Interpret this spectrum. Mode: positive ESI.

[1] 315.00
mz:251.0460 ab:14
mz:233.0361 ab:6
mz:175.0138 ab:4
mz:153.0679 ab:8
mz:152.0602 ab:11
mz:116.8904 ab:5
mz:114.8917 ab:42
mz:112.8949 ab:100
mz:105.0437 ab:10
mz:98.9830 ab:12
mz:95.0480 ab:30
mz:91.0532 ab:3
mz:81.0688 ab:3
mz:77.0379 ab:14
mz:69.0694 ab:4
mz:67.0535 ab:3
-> Likely inorganic or metal-containing ion. This scan alone may not settle the call. Observed at 12.1 min.

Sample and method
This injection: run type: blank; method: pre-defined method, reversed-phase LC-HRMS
